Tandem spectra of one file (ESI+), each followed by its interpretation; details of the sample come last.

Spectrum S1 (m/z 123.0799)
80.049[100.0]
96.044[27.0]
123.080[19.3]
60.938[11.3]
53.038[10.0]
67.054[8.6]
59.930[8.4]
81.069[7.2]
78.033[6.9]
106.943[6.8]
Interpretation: Ion formula probably C8H11O+. This scan alone may not settle the call. Some main peaks are unassigned, so the spectrum may be mixed. RT = 15.9 min

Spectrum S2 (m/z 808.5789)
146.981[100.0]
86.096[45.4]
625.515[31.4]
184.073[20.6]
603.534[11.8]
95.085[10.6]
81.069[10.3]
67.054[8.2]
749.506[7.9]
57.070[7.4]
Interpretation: Ion C44H84NNaO8P+, likely [M+Na]+ of C44H84NO8P; structure open. Class: Glycerophospholipids. Estimated probability 0.74. RT = 15.9 min.
Peak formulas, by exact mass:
57.070 C4H9+
67.054 C5H7+
81.069 C6H9+
86.096 C5H12N+
95.085 C7H11+
146.981 C2H5NaO4P+
603.534 C42H69NO+•
625.515 C41H69O4+

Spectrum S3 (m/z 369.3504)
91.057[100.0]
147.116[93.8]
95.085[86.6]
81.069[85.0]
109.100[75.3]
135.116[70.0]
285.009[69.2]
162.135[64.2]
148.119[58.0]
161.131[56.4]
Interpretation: Composition C27H45+; not identified further. Class: Steroids and steroid derivatives. This scan alone may not settle the call. Estimated probability 0.98. RT = 15.9 min.
Ranked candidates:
Cholesterol, CC(C)CCCC(C)C1CCC2C3CC=C4CC(O)CCC4(C)C3CCC12C as [M+H-H2O]+ 0.14
5-beta-cholestan-3-beta,6-beta-diol, CC(C)CCCC(C)C1CCC2C3CC(O)C4CC(O)CCC4(C)C3CCC12C as [M+H-2H2O]+ 0.08
5alpha-Hydroxycholesterol, CC(C)CCCC(C)C1CCC2C3CCC4(O)CC(O)CCC4(C)C3CCC12C as [M+H-2H2O]+ 0.08
CC(C)CCCC(C)C1CCC2C3CCC4CC(O)CC(O)C4(C)C3CCC12C as [M+H-2H2O]+ 0.07
5beta-cholestane-3alpha,7alpha-diol, CC(C)CCCC(C)C1CCC2C3C(O)CC4CC(O)CCC4(C)C3CCC12C as [M+H-2H2O]+ 0.06
something else 0.57
Peak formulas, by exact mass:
81.069 C6H9+
95.085 C7H11+
109.100 C8H13+
135.116 C10H15+
147.116 C11H15+
161.131 C12H17+

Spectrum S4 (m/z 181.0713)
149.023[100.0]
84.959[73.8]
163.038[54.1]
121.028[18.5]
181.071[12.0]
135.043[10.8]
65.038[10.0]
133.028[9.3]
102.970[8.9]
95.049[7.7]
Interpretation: Ion formula probably C7H9N4O2+. This scan alone may not settle the call. RT = 16.0 min

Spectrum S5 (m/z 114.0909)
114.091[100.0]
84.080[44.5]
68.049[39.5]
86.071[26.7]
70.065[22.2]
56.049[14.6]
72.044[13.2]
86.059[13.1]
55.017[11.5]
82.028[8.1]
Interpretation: Ion C6H12NO+, likely [M+H]+ of C6H11NO; structure open. Estimated probability 0.71. RT = 16.0 min.
Ranked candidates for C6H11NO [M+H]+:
Caprolactam, OC1=NCCCCC1 0.16
2-imino-4-methylpentanal, CC(C)CC(=N)C=O 0.05
2-iminohexanal, CCCCC(=N)C=O 0.05
something else 0.74
Peak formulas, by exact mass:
55.017 C3H3O+
56.049 C3H6N+
68.049 C4H6N+
70.065 C4H8N+
72.044 C3H6NO+
84.080 C5H10N+
86.059 C4H8NO+
114.091 C6H12NO+ precursor

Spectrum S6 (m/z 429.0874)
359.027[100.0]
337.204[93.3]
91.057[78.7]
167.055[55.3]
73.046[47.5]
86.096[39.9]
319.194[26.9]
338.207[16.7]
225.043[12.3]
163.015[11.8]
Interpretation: Likely metal adduct ion. Estimated probability 0.78. RT = 16.0 min

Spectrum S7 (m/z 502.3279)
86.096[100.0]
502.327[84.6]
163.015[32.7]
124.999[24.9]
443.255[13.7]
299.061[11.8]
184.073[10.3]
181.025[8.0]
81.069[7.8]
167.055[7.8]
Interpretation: Ion C26H49NO6P+, likely [M+H]+ of C26H48NO6P; structure open. Class: Glycerophospholipids. Estimated probability 0.71. RT = 16.0 min.
Peak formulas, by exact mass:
81.069 C6H9+
86.096 C5H12N+
124.999 C2H6O4P+
163.015 C5H8O4P+
181.025 C5H10O5P+
184.073 C5H15NO4P+
502.327 C26H49NO6P+ precursor

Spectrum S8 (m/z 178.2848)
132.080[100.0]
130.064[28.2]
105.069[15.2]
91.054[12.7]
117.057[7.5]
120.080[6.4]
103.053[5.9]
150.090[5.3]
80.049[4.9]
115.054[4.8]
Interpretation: No confident formula. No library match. RT = 16.0 min

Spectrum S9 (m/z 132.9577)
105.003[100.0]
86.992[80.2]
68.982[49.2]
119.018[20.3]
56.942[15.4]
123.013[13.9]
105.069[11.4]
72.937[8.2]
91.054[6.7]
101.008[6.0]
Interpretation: No confident formula. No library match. RT = 16.0 min

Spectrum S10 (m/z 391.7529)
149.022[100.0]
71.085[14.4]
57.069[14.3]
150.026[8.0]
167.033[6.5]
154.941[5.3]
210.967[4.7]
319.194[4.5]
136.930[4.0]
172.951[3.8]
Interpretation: Small ions: 71.085 C5H11+, 57.069 C4H9+. No confident formula. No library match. RT = 16.0 min

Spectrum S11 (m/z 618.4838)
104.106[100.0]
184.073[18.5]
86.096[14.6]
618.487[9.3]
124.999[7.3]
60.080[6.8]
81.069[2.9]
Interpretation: Composition C34H69NO6P+; not identified further. Class: Glycerophospholipids. Estimated probability 0.91. RT = 16.1 min.
Peak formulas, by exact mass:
60.080 C3H10N+
86.096 C5H12N+
104.106 C5H14NO+
124.999 C2H6O4P+
184.073 C5H15NO4P+
618.487 C34H69NO6P+ precursor

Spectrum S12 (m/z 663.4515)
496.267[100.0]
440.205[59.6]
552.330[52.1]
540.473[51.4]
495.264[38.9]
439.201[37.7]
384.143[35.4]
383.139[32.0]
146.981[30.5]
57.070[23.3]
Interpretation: Ion formula probably C42H64O4P+. This scan alone may not settle the call. Some main peaks are unassigned, so the spectrum may be mixed. RT = 16.1 min

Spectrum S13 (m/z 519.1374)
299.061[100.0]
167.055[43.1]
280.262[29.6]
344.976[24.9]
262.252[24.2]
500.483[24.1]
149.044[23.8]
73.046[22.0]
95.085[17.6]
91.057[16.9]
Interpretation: Small ions: 95.085 C7H11+. No confident formula. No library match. RT = 16.1 min

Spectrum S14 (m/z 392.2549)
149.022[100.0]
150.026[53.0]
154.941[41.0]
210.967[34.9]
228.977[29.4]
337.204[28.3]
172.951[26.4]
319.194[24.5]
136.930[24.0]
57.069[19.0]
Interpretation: Small ions: 57.069 C4H9+. No confident formula. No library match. RT = 16.1 min

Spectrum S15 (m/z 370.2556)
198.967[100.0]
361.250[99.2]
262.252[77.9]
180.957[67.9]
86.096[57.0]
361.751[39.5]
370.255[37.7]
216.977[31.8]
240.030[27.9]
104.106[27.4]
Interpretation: Ion formula probably C20H36NO5+. Some main peaks are unassigned, so the spectrum may be mixed. RT = 16.1 min

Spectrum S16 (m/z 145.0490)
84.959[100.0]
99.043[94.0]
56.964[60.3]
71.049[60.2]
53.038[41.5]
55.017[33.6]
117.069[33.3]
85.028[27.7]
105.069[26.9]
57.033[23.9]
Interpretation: Composition C6H9O4+; not identified further. Estimated probability 0.99. RT = 16.1 min.
Peak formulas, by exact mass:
53.038 C4H5+
55.017 C3H3O+
57.033 C3H5O+
71.049 C4H7O+
85.028 C4H5O2+
99.043 C5H7O2+

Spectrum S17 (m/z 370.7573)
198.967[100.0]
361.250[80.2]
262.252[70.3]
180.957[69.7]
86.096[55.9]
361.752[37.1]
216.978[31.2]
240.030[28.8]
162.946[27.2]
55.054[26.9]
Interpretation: Small ions: 86.096 C5H12N+, 55.054 C4H7+. No confident formula. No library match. RT = 16.1 min

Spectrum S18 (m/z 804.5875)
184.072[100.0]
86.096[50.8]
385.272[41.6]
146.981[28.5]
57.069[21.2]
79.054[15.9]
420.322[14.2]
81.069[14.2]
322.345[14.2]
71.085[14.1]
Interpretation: Composition C47H83NO7P+; not identified further. Class: Glycerophospholipids. This scan alone may not settle the call. Estimated probability 0.94. RT = 16.1 min.
Peak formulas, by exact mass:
57.069 C4H9+
71.085 C5H11+
79.054 C6H7+
81.069 C6H9+
86.096 C5H12N+
184.072 C5H15NO4P+
322.345 C22H44N+
420.322 C29H42NO+

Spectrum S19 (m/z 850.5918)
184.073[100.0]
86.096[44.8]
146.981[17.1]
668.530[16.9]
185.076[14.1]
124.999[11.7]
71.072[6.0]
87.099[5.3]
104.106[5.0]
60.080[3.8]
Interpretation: Tentatively the lipid PC 40:6;O (C48H84NO9P, [M+H]+). Estimated probability 0.67. RT = 16.2 min.
Peak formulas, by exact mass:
86.096 C5H12N+
104.106 C5H14NO+
124.999 C2H6O4P+
184.073 C5H15NO4P+

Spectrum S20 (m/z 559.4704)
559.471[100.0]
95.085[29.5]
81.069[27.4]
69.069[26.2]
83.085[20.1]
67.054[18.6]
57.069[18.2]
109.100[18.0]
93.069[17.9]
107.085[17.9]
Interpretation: Ion formula probably C36H63O4+. This scan alone may not settle the call. Estimated probability 0.80. RT = 16.2 min.
Peak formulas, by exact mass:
57.069 C4H9+
67.054 C5H7+
69.069 C5H9+
81.069 C6H9+
83.085 C6H11+
93.069 C7H9+
95.085 C7H11+
107.085 C8H11+
109.100 C8H13+
559.471 C36H63O4+ precursor

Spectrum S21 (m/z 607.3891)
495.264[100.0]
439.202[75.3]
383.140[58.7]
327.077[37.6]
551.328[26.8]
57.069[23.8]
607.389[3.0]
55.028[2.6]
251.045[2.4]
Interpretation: Ion C38H56O4P+, likely [M+H]+ of C38H55O4P; structure open. RT = 16.2 min

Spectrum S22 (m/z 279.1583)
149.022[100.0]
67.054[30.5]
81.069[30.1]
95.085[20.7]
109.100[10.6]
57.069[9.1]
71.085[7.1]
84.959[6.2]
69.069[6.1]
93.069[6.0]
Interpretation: Ion C16H23O4+, likely [M+H]+ of C16H22O4; structure open. Class: Benzene and substituted derivatives. Estimated probability 0.98. RT = 16.2 min.
Ranked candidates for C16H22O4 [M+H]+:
Dibutyl phthalate, CCCCOC(=O)c1ccccc1C(=O)OCCCC 0.30
Diisobutyl phthalate, CC(C)COC(=O)c1ccccc1C(=O)OCC(C)C 0.06
something else 0.64
Peak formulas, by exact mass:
57.069 C4H9+
67.054 C5H7+
69.069 C5H9+
71.085 C5H11+
81.069 C6H9+
93.069 C7H9+
95.085 C7H11+
109.100 C8H13+
149.022 C8H5O3+

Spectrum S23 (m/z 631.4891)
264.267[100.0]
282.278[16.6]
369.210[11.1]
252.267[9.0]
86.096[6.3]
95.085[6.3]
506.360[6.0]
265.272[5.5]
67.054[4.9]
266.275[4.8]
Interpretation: Ion formula probably C37H68NaO6+. The call may need more than this one scan. Some main peaks are unassigned, so the spectrum may be mixed. RT = 16.2 min

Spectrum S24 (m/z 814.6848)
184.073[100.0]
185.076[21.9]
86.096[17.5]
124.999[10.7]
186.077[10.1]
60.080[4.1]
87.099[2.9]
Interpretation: Lipid SM 42:2;O2 (C47H93N2O6P, [M+H]+); chains and positions are not fixed. What was isolated is the M+1 isotope of that ion. Estimated probability 0.93. RT = 16.2 min

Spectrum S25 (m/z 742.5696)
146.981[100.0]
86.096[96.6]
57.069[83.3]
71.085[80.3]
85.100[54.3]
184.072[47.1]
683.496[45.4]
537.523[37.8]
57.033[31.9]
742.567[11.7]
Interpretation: Ion C40H82NNaO7P+, likely [M+Na]+ of C40H82NO7P; structure open. Class: Glycerophospholipids. Estimated probability 0.86. RT = 16.2 min.
Peak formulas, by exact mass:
57.033 C3H5O+
57.069 C4H9+
71.085 C5H11+
85.100 C6H13+
86.096 C5H12N+
146.981 C2H5NaO4P+
537.523 C38H67N+•
742.567 C40H82NNaO7P+ precursor

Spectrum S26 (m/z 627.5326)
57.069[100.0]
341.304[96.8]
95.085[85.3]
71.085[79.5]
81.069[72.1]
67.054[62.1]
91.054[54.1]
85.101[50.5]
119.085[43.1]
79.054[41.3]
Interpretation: Ion formula probably C41H71O4+. Estimated probability 0.51. RT = 16.2 min.
Peak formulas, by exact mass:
57.069 C4H9+
67.054 C5H7+
71.085 C5H11+
79.054 C6H7+
81.069 C6H9+
85.101 C6H13+
91.054 C7H7+
95.085 C7H11+
119.085 C9H11+

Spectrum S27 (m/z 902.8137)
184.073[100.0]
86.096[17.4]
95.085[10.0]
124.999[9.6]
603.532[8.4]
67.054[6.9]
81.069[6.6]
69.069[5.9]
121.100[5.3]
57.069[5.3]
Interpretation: Small ions: 121.100 C9H13+, 95.085 C7H11+, 86.096 C5H12N+, 81.069 C6H9+, 69.069 C5H9+, 67.054 C5H7+, 57.069 C4H9+. No confident formula. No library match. RT = 16.2 min

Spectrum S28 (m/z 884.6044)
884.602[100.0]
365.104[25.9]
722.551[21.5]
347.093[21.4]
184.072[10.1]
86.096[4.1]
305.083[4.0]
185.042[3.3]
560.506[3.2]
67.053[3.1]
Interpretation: Neutral losses: C6H10O5 to 722.551. Small ions: 86.096 C5H12N+, 67.053 C5H7+. No confident formula. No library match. RT = 16.2 min

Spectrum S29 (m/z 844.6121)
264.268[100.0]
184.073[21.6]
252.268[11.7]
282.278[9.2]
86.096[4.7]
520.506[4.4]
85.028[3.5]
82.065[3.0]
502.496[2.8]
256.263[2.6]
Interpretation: Tentatively the lipid Hex2Cer 34:1;O2 (C46H87NO13, [M+H-H2O]+). Estimated probability 0.57. RT = 16.3 min.
Peak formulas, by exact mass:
86.096 C5H12N+
184.073 C9H12O4+•
264.268 C18H34N+
520.506 C34H66NO2+

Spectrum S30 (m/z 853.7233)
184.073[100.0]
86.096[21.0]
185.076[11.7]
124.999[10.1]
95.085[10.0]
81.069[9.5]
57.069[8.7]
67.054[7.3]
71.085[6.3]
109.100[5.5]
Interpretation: Small ions: 109.100 C8H13+, 95.085 C7H11+, 86.096 C5H12N+, 81.069 C6H9+, 71.085 C5H11+, 67.054 C5H7+, 57.069 C4H9+. No confident formula. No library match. RT = 16.3 min

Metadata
Source: Homo sapiens
Mass spectrometer: Orbitrap Fusion Lumos
Preparation in this study: Plasma protein precipitation with cold ethanol, reconstituted; Vanquish UPLC, Acquity HSS T3 C18 column, 350 uL/min, 45 C; Orbitrap Fusion Lumos, positive mode.
Study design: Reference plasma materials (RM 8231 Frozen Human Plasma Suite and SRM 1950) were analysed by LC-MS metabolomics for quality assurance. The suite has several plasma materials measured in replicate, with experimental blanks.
Extract: cold ethanol protein precipitation
Method: C18 HSS T3, positive mode
Material: plasma (NIST RM 8231 suite)
Group: suite 3 material C
Title: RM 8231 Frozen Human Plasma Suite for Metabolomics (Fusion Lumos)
